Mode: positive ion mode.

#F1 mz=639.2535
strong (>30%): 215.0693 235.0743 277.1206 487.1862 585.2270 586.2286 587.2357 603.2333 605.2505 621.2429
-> Precursor loses H2O to 621.2429, 2 H2O to 603.2333. Tentative formulas, best first: C45H35O4+ (100% of fragment height). Eluted at 4.5 min.

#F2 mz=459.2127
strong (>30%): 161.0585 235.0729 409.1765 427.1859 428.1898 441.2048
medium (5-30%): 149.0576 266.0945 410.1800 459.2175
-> Precursor loses CH4O to 427.1859. Tentative formulas, best first: C24H31N2O7+ (96% of fragment height). Eluted at 6.1 min.

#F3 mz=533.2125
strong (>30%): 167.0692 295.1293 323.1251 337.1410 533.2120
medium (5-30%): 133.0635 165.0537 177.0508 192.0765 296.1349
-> Tentative formulas, best first: C26H33N2O10+ (93% of fragment height). Eluted at 5.7 min.

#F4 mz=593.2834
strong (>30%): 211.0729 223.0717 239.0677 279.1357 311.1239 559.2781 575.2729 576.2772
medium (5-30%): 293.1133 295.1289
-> Precursor loses H2O to 575.2729. Tentative formulas, best first: C26H46N2O11P+ (100% of fragment height); C28H41N4O10+ (100% of fragment height); C33H41N2O8+ (100% of fragment height). Eluted at 6.3 min.

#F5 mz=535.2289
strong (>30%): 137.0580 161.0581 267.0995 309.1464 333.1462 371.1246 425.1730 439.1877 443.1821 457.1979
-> Tentative formulas, best first: C26H35N2O10+ (92% of fragment height). Eluted at 5.0 min.

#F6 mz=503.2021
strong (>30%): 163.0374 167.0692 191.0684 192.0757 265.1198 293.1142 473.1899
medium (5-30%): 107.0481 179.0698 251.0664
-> Ion C30H31O7+, likely [M+H]+ of C30H30O7; structure open. Eluted at 5.5 min.
Assigned peaks: 107.0481 C7H7O+; 163.0374 C9H7O3+; 167.0692 C9H11O3+; 179.0698 C10H11O3+; 191.0684 C11H11O3+; 265.1198 C18H17O2+; 293.1142 C19H17O3+; 473.1899 C29H29O6+

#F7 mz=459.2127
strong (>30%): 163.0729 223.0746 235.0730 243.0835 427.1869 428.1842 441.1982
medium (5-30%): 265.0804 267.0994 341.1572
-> Precursor loses H2O to 441.1982, CH4O to 427.1869. Tentative formulas, best first: C24H31N2O7+ (88% of fragment height). Eluted at 5.5 min.

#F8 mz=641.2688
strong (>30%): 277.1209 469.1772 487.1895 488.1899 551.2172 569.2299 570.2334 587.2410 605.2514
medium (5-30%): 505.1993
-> Tentative formulas, best first: C33H41N2O11+ (100% of fragment height). Eluted at 4.2 min.

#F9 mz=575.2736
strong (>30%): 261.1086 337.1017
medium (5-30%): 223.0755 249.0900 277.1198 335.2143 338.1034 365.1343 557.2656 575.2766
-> Tentative formulas, best first: C33H39N2O7+ (93% of fragment height). Eluted at 5.6 min.

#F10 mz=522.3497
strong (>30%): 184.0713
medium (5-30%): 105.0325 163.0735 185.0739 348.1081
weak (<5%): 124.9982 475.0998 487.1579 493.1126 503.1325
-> The ion is C26H53NO7P+. A better scan would help confirm this. Eluted at 6.6 min.
Assigned peaks: 105.0325 C7H5O+; 124.9982 C2H6O4P+; 163.0735 C10H11O2+; 184.0713 C5H15NO4P+

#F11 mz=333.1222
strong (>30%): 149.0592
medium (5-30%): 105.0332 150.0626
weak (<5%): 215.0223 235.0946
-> Tentative formulas, best first: C13H22N2O6P+ (89% of fragment height). Eluted at 4.4 min.

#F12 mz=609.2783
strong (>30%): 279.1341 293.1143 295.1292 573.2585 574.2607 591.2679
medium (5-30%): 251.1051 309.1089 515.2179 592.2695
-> Precursor loses H2O to 591.2679, 2 H2O to 573.2585. Tentative formulas, best first: C28H41N4O11+ (100% of fragment height); C40H37N2O4+ (100% of fragment height). Eluted at 6.3 min.

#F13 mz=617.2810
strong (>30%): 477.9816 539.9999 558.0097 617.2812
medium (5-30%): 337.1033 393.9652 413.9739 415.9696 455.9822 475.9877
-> Best ion formula, uncertain: C38H42NaO6+. This ion alone may not settle the call. Some main peaks are unassigned, so the spectrum may be mixed. Eluted at 6.5 min.

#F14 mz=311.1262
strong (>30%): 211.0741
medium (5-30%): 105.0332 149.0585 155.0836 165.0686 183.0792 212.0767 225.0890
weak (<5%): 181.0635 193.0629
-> Ion C19H19O4+, likely [M+H]+ of C19H18O4; structure open. Eluted at 4.4 min.
Assigned peaks: 105.0332 C7H5O+; 149.0585 C9H9O2+; 155.0836 C12H11+; 165.0686 C13H9+; 181.0635 C13H9O+; 183.0792 C13H11O+; 211.0741 C14H11O2+; 225.0890 C15H13O2+
Possible structures for C19H18O4 [M+H]+ (probability): O=C1CCc2ccc(O)c(c2)-c2cc(ccc2O)CCC(=O)C1 (in silico), p=0.07; O=C1C=CC(O)Cc2ccc(O)c(c2)-c2cc(ccc2O)CC1, p=0.06; something else, p=0.87

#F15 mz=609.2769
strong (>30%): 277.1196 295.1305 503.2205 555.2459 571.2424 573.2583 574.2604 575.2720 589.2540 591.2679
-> Precursor loses H2O to 591.2679, 2 H2O to 573.2583, 3 H2O to 555.2459. Tentative formulas, best first: C40H37N2O4+ (100% of fragment height). Eluted at 5.8 min.

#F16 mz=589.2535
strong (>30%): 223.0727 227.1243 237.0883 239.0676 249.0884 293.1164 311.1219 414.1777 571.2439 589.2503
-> Precursor loses H2O to 571.2439. Tentative formulas, best first: C28H37N4O10+ (100% of fragment height). If right, neutral C28H36N4O10, [M+H]+. Under C28H37N4O10+: assigned ions: 571.2439 C28H35N4O9+, 293.1164 C19H17O3+, 227.1243 C7H19N2O6+. Eluted at 5.5 min.

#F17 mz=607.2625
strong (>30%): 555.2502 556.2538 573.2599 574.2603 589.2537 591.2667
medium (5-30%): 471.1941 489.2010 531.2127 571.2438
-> Precursor loses H2O to 589.2537, 2 H2O to 571.2438. Tentative formulas, best first: C28H39N4O11+ (100% of fragment height). Eluted at 5.7 min.

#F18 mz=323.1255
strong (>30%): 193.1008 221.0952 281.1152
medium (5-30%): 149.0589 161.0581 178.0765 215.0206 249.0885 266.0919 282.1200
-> Best ion formula, uncertain: C20H19O4+. Eluted at 4.7 min.
Assigned peaks: 149.0589 C9H9O2+; 161.0581 C10H9O2+; 193.1008 C15H13+; 221.0952 C16H13O+; 249.0885 C17H13O2+; 281.1152 C18H17O3+

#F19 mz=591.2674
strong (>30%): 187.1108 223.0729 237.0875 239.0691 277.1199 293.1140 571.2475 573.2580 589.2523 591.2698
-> Precursor loses H2O to 573.2580. Tentative formulas, best first: C33H39N2O8+ (95% of fragment height). Eluted at 5.8 min.

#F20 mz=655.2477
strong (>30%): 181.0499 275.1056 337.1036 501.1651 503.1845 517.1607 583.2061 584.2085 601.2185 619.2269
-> Precursor loses 2 H2O to 619.2269, 3 H2O to 601.2185. Eluted at 4.5 min.

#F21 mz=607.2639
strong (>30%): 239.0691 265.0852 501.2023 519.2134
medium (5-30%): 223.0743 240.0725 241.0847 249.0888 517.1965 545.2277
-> Tentative formulas, best first: C33H39N2O9+ (100% of fragment height). Eluted at 4.4 min.

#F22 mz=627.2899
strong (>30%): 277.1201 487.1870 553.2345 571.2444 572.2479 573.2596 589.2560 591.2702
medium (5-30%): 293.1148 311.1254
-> Precursor loses 2 H2O to 591.2702, 3 H2O to 573.2596. Tentative formulas, best first: C33H43N2O10+ (96% of fragment height). Eluted at 4.8 min.

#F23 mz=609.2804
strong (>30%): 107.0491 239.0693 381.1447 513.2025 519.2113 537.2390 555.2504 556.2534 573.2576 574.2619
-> Best ion formula, uncertain: C31H43O12+. What was isolated is the M+2 isotope of that ion. Eluted at 4.4 min.

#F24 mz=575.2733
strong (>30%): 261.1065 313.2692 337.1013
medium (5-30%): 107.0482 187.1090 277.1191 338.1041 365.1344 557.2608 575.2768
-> Tentative formulas, best first: C28H39N4O9+ (96% of fragment height). Eluted at 6.4 min.

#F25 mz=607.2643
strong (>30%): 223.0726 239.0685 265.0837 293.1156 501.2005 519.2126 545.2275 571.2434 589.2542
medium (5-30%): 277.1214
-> Precursor loses H2O to 589.2542, 2 H2O to 571.2434. Tentative formulas, best first: C33H39N2O9+ (100% of fragment height). Eluted at 5.0 min.

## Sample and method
Organism or sample type: Homo sapiens
Instrument: maXis
Preparation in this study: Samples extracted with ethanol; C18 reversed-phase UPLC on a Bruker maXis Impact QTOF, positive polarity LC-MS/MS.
Material: oral cavity swab
Clinical group: healthy late preterm infant
Method: C18 RP-UPLC maXis Impact positive mode
